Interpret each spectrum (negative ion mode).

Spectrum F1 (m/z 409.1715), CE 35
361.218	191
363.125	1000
Ion formula probably C17H29O11-. A better scan would help confirm this. Much of the strong signal is not assigned to this ion. Observed at 1818 s.

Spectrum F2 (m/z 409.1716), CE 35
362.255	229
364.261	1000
Ion formula probably C17H29O11-. A better scan would help confirm this. Much of the strong signal is not assigned to this ion. Observed at 1827 s.

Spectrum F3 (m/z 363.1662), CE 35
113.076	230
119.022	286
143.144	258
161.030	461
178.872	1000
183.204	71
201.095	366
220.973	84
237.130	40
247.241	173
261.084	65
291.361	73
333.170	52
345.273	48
Ion formula probably C16H27O9-. This ion alone may not settle the call. Much of the strong signal is not assigned to this ion. Observed at 1827 s.

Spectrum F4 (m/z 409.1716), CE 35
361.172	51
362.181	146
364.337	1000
Ion formula probably C17H29O11-. A better scan would help confirm this. Much of the strong signal is not assigned to this ion. Observed at 1830 s.

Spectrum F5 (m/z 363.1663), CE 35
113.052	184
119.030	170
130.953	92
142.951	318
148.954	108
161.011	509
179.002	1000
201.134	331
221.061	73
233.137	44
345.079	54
Ion formula probably C16H27O9-. This ion alone may not settle the call. Much of the strong signal is not assigned to this ion. Observed at 1831 s.

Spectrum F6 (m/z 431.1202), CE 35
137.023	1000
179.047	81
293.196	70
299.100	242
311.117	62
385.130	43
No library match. Ranked ion formulas (unconfirmed): C19H19N4O8- (74% of fragment height). If C19H19N4O8-: main product ions: 299.100 C11H15N4O6-, 179.047 C8H7N2O3-. Observed at 1831 s.

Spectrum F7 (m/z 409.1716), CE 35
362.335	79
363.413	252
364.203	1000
Ion formula probably C17H29O11-. A better scan would help confirm this. Much of the strong signal is not assigned to this ion. Observed at 1834 s.

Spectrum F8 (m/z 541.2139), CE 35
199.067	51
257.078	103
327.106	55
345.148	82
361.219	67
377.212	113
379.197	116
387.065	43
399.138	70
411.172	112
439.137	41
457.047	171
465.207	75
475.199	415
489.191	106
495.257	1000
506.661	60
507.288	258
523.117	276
Ion formula probably C22H37O15-. A better scan would help confirm this. Much of the strong signal is not assigned to this ion. Observed at 1847 s.

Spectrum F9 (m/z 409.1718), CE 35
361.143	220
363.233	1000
Ion formula probably C17H29O11-. A better scan would help confirm this. Much of the strong signal is not assigned to this ion. Observed at 1850 s.

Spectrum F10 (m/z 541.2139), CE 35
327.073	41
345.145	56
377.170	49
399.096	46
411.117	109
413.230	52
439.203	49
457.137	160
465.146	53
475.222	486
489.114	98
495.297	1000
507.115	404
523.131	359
Ion formula probably C22H37O15-. A better scan would help confirm this. Much of the strong signal is not assigned to this ion. Observed at 1855 s.

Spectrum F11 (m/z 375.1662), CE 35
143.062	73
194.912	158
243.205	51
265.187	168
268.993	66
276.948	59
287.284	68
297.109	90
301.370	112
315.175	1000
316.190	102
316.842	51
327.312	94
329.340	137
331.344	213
Ion formula probably C17H27O9-. A better scan would help confirm this. Much of the strong signal is not assigned to this ion. Observed at 1862 s.

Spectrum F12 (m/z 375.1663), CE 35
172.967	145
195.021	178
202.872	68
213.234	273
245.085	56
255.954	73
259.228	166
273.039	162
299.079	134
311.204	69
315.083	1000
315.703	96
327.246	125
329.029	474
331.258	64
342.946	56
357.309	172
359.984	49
Ion formula probably C17H27O9-. A better scan would help confirm this. Much of the strong signal is not assigned to this ion. Observed at 1867 s.

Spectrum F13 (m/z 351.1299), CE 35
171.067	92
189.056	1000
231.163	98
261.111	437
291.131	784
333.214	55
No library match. Ranked ion formulas (unconfirmed): C15H19N4O6- (62% of fragment height). Observed at 1867 s.

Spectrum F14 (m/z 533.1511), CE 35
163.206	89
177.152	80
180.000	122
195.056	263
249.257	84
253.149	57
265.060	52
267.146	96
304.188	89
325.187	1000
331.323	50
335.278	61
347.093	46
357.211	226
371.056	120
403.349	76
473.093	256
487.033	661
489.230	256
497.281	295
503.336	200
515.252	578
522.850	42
Ion formula probably C22H29O15-. A better scan would help confirm this. Much of the strong signal is not assigned to this ion. Observed at 1890 s.

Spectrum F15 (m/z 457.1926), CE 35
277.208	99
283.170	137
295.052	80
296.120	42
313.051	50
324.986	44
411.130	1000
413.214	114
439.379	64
Ion formula probably C18H33O13-. This ion alone may not settle the call. Much of the strong signal is not assigned to this ion. Observed at 1893 s.

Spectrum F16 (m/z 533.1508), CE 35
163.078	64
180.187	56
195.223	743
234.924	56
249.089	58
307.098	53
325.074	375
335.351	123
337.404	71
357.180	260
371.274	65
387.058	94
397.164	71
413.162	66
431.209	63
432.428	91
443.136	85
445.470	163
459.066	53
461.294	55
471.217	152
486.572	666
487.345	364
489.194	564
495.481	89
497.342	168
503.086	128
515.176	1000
Ion formula probably C22H29O15-. A better scan would help confirm this. Much of the strong signal is not assigned to this ion. Observed at 1896 s.

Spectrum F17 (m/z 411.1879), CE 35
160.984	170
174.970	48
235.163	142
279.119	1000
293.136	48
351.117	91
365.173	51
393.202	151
Ion formula probably C17H31O11-. A better scan would help confirm this. Much of the strong signal is not assigned to this ion. The spectrum may be mixed. Observed at 1897 s.

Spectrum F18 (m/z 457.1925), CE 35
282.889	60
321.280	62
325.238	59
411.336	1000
Ion formula probably C18H33O13-. This ion alone may not settle the call. Much of the strong signal is not assigned to this ion. Observed at 1899 s.

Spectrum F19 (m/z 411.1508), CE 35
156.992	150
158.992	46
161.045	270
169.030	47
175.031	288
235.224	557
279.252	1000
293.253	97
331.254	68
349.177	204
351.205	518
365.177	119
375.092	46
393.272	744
Ion formula probably C16H27O12-. A better scan would help confirm this. Much of the strong signal is not assigned to this ion. Observed at 1903 s.

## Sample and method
Listed for the study as a whole: Petroselinum crispum, blank sample
Acquired on: LTQ-FT (Thermo Fisher Scientific)
Sample: cultivar: Paramount; treatment: greenhouse grown, 15N labeled; organism: Petroselinum crispum; tissue: shoot
Project: LC-MS analysis of parsley
Accession: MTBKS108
